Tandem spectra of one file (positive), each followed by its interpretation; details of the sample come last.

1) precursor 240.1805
89.0598: 62 [C4H9O2+], 107.0703: 6 [C4H11O3+ (piece *OCCOCCO)], 133.0860: 33, 151.0966: 6 [C6H15O4+ (piece *OCCOCCOCCO)], 177.1122: 7 [C8H17O4+], 195.1228: 100 [C8H19O5+], 196.1261: 4
Interpretation: Likely 3,6,9,12-Tetraoxatetradecan-1-ol, CCOCCOCCOCCOCCO (C10H22O5, [M+NH4]+). It comes off at 0.6 min.
Ranked candidates for C10H22O5 [M+NH4]+: 3,6,9,12-Tetraoxatetradecan-1-ol, CCOCCOCCOCCOCCO, p=73% | other, p=27%

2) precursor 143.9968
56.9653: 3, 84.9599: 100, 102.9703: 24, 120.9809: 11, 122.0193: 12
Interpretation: Likely inorganic or metal-containing ion. It comes off at 0.6 min.

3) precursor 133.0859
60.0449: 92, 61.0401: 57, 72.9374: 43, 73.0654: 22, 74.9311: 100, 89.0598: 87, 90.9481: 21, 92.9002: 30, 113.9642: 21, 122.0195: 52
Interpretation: Losses from the precursor: C2H4O2 to 73.0654. Low-mass fragments fit 89.0598 C4H9O2+, 73.0654 C4H9O+, 60.0449 C2H6NO+. Possible markers: 89.0598 (polyethylene glycol unit). It comes off at 0.6 min.

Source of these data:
Source given for the study: environmental samples
Mass spectrometer: Q Exactive
Preparation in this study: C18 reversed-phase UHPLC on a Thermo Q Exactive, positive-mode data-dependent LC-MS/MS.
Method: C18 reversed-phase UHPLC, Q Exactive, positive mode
Data set: EMP 500 Metabolomics
